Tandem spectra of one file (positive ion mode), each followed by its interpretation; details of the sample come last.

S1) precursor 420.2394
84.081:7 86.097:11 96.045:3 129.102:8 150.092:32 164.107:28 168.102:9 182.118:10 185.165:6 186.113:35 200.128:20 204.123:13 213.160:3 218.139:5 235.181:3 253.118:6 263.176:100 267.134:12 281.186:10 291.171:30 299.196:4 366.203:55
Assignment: Low-mass fragments fit 164.107 C10H14NO+, 150.092 C9H12NO+, 129.102 C6H13N2O+, 86.097 C5H12N+, 84.081 C5H10N+. RT 100 s.

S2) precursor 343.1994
84.081:4[C5H10N+] 86.097:100[C5H12N+] 116.071:58[C5H10NO2+] 141.102:7[C7H13N2O+] 146.060:5[C9H8NO+] 171.077:6[C7H11N2O3+] 180.066:6[C9H10NO3+] 182.130:5[C9H16N3O+] 183.113:36[C9H15N2O2+] 195.077:10[C9H11N2O3+] 196.061:28[C9H10NO4+] 200.140:14[C9H18N3O2+] 211.108:23[C10H15N2O3+] 212.104:4[C9H14N3O3+] 213.087:13[C9H13N2O4+] 228.135:63[C10H18N3O3+] 229.118:5[C10H17N2O4+] 230.114:9[C9H16N3O4+] 281.151:5[C14H21N2O4+ (loss of CH6N2O)] 298.177:5[C14H24N3O4+ (loss of CH3NO)] 325.142:4 326.171:5[C15H24N3O5+ (loss of NH3)]
Assignment: Tentatively Leu-Asn-Pro, CC(C)CC(N)C(=O)NC(CC(N)=O)C(=O)N1CCCC1C(=O)O or a related isomer (C15H26N4O5, [M+H]+). Likely class: Polypeptides. RT 101 s.
Candidates for C15H26N4O5 [M+H]+, with the chance of each: Leu-Asn-Pro, CC(C)CC(N)C(=O)NC(CC(N)=O)C(=O)N1CCCC1C(=O)O: 0.53; Ile-Asn-Pro, CCC(C)C(N)C(=O)NC(CC(N)=O)C(=O)N1CCCC1C(=O)O: 0.08; something else: 0.39

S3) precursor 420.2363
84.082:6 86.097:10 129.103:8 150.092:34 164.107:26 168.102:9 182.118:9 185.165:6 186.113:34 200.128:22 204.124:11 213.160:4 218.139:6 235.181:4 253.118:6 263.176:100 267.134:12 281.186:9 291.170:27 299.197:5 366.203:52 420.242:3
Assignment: Low-mass fragments fit 129.103 C6H13N2O+, 86.097 C5H12N+, 84.082 C5H10N+. Formula candidates: C19H30N7O4+ (score 0.10, explains 100%). RT 101 s.

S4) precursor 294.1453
83.061:45[C4H7N2+] 84.045:31[C4H6NO+] 84.081:4 86.097:2 101.071:8[C4H9N2O+] 120.081:100[C8H10N+] 129.066:2 136.062:2 166.086:58[C9H12NO2+] 186.091:7[C12H12NO+] 191.118:17[C11H15N2O+] 219.113:3 223.108:3 230.129:12[C13H16N3O+ (loss of CH2O2 + H2O)] 231.113:43[C13H15N2O2+ (loss of CH5NO2)] 232.097:3 259.108:4 276.135:87[C14H18N3O3+ (loss of H2O)] 277.119:34[C14H17N2O4+ (loss of NH3)] 294.144:8[C14H20N3O4+ precursor]
Assignment: Tentatively Gln-Phe, NC(=O)CCC(N)C(=O)NC(Cc1ccccc1)C(=O)O or a related isomer (C14H19N3O4, [M+H]+). Likely class: Carboxylic acids and derivatives. RT 102 s.
Candidates for C14H19N3O4 [M+H]+, with the chance of each: Gln-Phe, NC(=O)CCC(N)C(=O)NC(Cc1ccccc1)C(=O)O: 0.69; something else: 0.31

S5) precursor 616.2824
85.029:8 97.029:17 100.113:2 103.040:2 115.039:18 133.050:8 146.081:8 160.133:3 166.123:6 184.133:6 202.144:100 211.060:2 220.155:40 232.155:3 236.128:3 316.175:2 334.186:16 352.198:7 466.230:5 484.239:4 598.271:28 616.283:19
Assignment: Formula candidates: C25H46NO16+ (score 0.67, explains 100%); C36H43NO6P+ (score 0.23, explains 100%). If C25H46NO16+: main product ions: 598.271 C25H44NO15+, 466.230 C20H36NO11+, 352.198 C15H30NO8+, 334.186 C15H28NO7+, 220.155 C10H22NO4+, 202.144 C10H20NO3+, 184.133 C10H18NO2+, 166.123 C10H16NO+, 146.081 C6H12NO3+, 133.050 C5H9O4+, 115.039 C5H7O3+, 97.029 C5H5O2+, 85.029 C4H5O2+. RT 103 s.

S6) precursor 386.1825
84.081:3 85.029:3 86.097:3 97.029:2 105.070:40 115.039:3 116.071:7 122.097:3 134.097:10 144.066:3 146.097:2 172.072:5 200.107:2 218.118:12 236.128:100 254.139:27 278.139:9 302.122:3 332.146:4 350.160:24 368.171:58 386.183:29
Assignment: Formula candidates: C18H28NO8+ (score 0.52, explains 94%). If C18H28NO8+: main product ions: 368.171 C18H26NO7+, 350.160 C18H24NO6+, 278.139 C15H20NO4+, 254.139 C13H20NO4+, 236.128 C13H18NO3+, 218.118 C13H16NO2+, 134.097 C9H12N+, 116.071 C5H10NO2+, 105.070 C8H9+. RT 103 s.

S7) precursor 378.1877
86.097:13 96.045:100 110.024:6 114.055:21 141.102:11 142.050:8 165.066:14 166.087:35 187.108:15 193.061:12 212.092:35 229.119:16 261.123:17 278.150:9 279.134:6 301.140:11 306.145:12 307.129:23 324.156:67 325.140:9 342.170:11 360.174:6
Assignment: Neutral losses: 3 H2O to 324.156. Formula candidates: C15H28N3O8+ (score 0.75, explains 93%). The first would be C15H27N3O8 as [M+H]+. If C15H28N3O8+: assigned ions: 325.140 C15H21N2O6+, 324.156 C15H22N3O5+, 307.129 C15H19N2O5+, 306.145 C15H20N3O4+, 301.140 C13H21N2O6+, 279.134 C14H19N2O4+, 278.150 C14H20N3O3+, 261.123 C14H17N2O3+, 229.119 C10H17N2O4+, 212.092 C10H14NO4+, 193.061 C9H9N2O3+, 187.108 C8H15N2O3+, 166.087 C9H12NO2+, 165.066 C8H9N2O2+, 142.050 C6H8NO3+, 141.102 C7H13N2O+, 114.055 C5H8NO2+, 110.024 C5H4NO2+, 96.045 C5H6NO+, 86.097 C5H12N+. RT 103 s.

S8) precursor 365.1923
86.097:26[C5H12N+] 87.045:35[C4H7O2+] 110.061:11[C6H8NO+] 124.076:11[C7H10NO+] 132.066:12[C5H10NO3+] 132.102:27[C6H14NO2+] 154.086:13[C8H12NO2+] 160.097:14[C7H14NO3+] 170.081:25[C8H12NO3+] 187.144:11[C9H19N2O2+] 188.092:25[C8H14NO4+] 206.103:70[C8H16NO5+] 215.139:16[C10H19N2O3+] 233.150:48[C10H21N2O4+] 265.155:22[C14H21N2O3+] 267.134:19[C13H19N2O4+ (loss of C2H10O4)] 268.127:16 299.161:10[C14H23N2O5+ (loss of CH6O3)] 311.160:100[C15H23N2O5+ (loss of 3 H2O)] 329.171:15[C15H25N2O6+ (loss of 2 H2O)] 347.182:26[C15H27N2O7+ (loss of H2O)] 365.191:75[C15H29N2O8+ precursor]
Assignment: C15H29N2O8+; most likely C15H28N2O8 as [M+H]+. No structure assigned. RT 103 s.

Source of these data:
Sample origin: Mus musculus
MS platform: Q Exactive
Study design: Non-targeted metabolomics of mouse fecal and plasma samples from a prebiotic (inulin) feeding study.
Preparation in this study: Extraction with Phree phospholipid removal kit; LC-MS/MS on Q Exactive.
Material: feces
Treatment: inulin prebiotic
Extract: Phree phospholipid removal kit
Title: Plasma and Fecal Samples
